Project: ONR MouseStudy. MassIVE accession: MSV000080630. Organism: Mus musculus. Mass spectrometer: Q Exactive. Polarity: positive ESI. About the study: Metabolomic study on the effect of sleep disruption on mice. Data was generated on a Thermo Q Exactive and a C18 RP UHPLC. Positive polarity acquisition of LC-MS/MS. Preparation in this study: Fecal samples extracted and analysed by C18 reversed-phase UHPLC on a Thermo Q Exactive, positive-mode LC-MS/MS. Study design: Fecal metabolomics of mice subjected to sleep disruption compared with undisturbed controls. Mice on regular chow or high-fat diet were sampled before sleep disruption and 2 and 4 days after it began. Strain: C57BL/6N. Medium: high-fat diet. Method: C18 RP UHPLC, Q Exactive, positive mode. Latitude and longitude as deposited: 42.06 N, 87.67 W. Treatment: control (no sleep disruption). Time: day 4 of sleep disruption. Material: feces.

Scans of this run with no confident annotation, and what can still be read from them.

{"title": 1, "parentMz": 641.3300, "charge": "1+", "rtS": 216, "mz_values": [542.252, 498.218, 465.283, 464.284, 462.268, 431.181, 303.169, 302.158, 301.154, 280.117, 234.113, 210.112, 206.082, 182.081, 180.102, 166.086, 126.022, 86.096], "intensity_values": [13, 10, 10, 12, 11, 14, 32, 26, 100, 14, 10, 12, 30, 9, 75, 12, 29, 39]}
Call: By mass alone: 86.096 C5H12N+.

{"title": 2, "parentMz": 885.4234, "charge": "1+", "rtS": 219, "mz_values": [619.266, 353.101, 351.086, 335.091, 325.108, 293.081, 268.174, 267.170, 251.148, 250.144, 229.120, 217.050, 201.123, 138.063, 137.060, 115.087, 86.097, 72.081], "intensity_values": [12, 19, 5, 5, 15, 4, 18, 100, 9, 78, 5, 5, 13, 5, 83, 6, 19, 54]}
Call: By mass alone: 115.087 C5H11N2O+, 86.097 C5H12N+, 72.081 C4H10N+.

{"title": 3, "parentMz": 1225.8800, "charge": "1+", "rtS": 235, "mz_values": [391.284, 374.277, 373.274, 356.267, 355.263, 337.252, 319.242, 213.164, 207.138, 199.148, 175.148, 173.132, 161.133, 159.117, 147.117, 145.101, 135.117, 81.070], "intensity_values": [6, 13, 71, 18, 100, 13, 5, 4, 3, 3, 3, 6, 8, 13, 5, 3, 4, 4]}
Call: By mass alone: 173.132 C13H17+, 161.133 C12H17+, 159.117 C12H15+.

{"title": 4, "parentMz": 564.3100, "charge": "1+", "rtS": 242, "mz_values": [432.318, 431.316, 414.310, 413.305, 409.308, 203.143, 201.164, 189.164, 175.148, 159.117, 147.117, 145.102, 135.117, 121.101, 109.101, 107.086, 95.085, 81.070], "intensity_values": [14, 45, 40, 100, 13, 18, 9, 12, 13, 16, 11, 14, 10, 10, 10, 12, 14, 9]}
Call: By mass alone: 159.117 C12H15+, 147.117 C11H15+, 145.102 C11H13+, 135.117 C10H15+, 121.101 C9H13+, 109.101 C8H13+, 107.086 C8H11+, 95.085 C7H11+, 81.070 C6H9+.

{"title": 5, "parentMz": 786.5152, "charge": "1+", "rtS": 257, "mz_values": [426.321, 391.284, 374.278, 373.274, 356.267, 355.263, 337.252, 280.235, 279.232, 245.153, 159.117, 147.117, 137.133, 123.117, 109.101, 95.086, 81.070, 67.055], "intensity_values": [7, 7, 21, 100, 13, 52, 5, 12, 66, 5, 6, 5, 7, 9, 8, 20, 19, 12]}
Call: By mass alone: 159.117 C12H15+, 137.133 C10H17+, 123.117 C9H15+, 109.101 C8H13+, 95.086 C7H11+, 81.070 C6H9+, 67.055 C5H7+.

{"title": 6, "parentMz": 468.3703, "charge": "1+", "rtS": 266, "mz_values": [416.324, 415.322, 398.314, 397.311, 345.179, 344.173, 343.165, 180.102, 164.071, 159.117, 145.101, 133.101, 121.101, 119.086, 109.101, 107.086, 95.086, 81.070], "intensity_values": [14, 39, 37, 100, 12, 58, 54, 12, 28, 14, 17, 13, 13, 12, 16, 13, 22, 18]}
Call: Ion formula probably C27H50NO5+. Class: Steroids and steroid derivatives. Estimated probability 0.70.
Assigned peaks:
81.070 = C6H9+
95.086 = C7H11+
107.086 = C8H11+
109.101 = C8H13+
119.086 = C9H11+
121.101 = C9H13+
133.101 = C10H13+
145.101 = C11H13+
159.117 = C12H15+
164.071 = C9H10NO2+
180.102 = C10H14NO2+
397.311 = C27H41O2+
415.322 = C27H43O3+

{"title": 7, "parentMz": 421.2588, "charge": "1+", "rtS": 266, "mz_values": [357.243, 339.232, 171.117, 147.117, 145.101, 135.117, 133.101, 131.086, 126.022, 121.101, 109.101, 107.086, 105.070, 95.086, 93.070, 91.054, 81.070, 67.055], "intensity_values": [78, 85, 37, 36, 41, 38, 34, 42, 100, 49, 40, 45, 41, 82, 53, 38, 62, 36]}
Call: Composition C24H37O6+; not identified further. Class: Steroids and steroid derivatives. Estimated probability 1.00.
Assigned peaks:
67.055 = C5H7+
81.070 = C6H9+
91.054 = C7H7+
93.070 = C7H9+
95.086 = C7H11+
105.070 = C8H9+
107.086 = C8H11+
109.101 = C8H13+
121.101 = C9H13+
131.086 = C10H11+
133.101 = C10H13+
135.117 = C10H15+
145.101 = C11H13+
147.117 = C11H15+
171.117 = C13H15+
339.232 = C23H31O2+
357.243 = C23H33O3+

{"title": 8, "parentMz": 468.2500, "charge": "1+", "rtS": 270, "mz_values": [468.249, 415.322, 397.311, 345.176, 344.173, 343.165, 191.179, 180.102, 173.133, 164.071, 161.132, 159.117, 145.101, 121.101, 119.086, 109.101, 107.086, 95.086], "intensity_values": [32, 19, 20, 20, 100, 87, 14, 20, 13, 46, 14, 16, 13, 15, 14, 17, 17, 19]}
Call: By mass alone: 173.133 C13H17+, 161.132 C12H17+, 159.117 C12H15+, 145.101 C11H13+, 121.101 C9H13+, 119.086 C9H11+, 109.101 C8H13+, 107.086 C8H11+, 95.086 C7H11+. Candidate ion formulas, none certain: C26H34N3O5+ (86% of fragment height).

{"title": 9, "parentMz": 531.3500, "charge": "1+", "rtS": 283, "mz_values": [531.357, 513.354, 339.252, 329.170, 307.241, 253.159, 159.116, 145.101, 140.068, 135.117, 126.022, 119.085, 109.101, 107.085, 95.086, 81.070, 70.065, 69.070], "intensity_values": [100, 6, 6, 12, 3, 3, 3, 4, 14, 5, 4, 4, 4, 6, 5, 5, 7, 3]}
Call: By mass alone: 145.101 C11H13+, 135.117 C10H15+, 119.085 C9H11+, 109.101 C8H13+, 107.085 C8H11+, 95.086 C7H11+, 81.070 C6H9+, 70.065 C4H8N+, 69.070 C5H9+.

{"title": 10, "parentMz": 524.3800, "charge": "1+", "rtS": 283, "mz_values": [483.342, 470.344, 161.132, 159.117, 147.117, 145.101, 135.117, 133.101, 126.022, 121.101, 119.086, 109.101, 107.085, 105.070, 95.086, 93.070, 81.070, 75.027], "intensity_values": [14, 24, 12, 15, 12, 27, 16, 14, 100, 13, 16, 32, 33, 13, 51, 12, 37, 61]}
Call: By mass alone: 161.132 C12H17+, 159.117 C12H15+, 147.117 C11H15+, 145.101 C11H13+, 135.117 C10H15+, 133.101 C10H13+, 121.101 C9H13+, 119.086 C9H11+, 109.101 C8H13+, 107.085 C8H11+, 105.070 C8H9+, 95.086 C7H11+, 93.070 C7H9+, 81.070 C6H9+. Candidate ion formulas, none certain: C30H54NO4S+ (96% of fragment height).

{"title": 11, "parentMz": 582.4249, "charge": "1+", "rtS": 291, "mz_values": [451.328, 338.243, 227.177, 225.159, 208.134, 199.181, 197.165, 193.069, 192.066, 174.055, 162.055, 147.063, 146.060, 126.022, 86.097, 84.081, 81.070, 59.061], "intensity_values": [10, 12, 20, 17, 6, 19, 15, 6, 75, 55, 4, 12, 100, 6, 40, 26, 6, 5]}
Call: Ion formula probably C30H56N5O6+. Class: Carboxylic acids and derivatives. This scan alone may not settle the call. Estimated probability 0.85.
Assigned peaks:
59.061 = C2H7N2+
81.070 = C6H9+
84.081 = C5H10N+
86.097 = C5H12N+
146.060 = C9H8NO+
162.055 = C9H8NO2+
174.055 = C10H8NO2+
192.066 = C10H10NO3+
197.165 = C11H21N2O+
199.181 = C11H23N2O+
208.134 = C12H18NO2+
225.159 = C12H21N2O2+
227.177 = C12H23N2O2+
338.243 = C18H32N3O3+
451.328 = C24H43N4O4+

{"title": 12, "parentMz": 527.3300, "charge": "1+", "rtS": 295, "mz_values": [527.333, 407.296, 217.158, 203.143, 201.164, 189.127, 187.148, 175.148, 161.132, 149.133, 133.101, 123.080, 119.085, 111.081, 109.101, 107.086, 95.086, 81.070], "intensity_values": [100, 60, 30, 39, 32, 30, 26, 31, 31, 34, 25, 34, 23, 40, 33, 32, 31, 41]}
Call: Ion formula probably C30H48NaO6+. Another ion of the same compound would help confirm this. Estimated probability 0.60.
Assigned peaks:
81.070 = C6H9+
95.086 = C7H11+
107.086 = C8H11+
109.101 = C8H13+
111.081 = C7H11O+
119.085 = C9H11+
123.080 = C8H11O+
133.101 = C10H13+
149.133 = C11H17+
161.132 = C12H17+
175.148 = C13H19+
187.148 = C14H19+
189.127 = C13H17O+
201.164 = C15H21+
203.143 = C14H19O+
217.158 = C15H21O+
407.296 = C28H39O2+
527.333 = C30H48NaO6+ (precursor)

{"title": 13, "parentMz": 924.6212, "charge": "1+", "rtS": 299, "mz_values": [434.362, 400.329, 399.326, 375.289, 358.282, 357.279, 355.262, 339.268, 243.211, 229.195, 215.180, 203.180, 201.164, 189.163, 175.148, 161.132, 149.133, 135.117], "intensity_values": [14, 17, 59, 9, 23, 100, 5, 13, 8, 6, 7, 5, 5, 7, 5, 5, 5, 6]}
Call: By mass alone: 149.133 C11H17+, 135.117 C10H15+.

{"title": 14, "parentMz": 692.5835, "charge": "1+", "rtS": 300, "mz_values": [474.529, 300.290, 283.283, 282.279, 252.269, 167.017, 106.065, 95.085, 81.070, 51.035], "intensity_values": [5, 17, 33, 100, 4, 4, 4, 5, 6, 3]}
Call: By mass alone: 95.085 C7H11+, 81.070 C6H9+.

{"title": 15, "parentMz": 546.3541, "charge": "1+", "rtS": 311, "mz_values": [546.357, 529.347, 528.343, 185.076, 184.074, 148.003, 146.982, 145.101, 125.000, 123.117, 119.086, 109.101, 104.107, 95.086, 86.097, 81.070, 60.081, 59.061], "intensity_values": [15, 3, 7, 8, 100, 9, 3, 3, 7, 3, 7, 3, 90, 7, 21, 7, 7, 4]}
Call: Tentatively the lipid LPC 20:3 (C28H52NO7P, [M+H]+). Estimated probability 0.60.
Assigned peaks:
60.081 = C3H10N+
81.070 = C6H9+
86.097 = C5H12N+
95.086 = C7H11+
104.107 = C5H14NO+
119.086 = C9H11+
125.000 = C2H6O4P+
184.074 = C5H15NO4P+
528.343 = C28H51NO6P+
546.357 = C28H53NO7P+ (precursor)
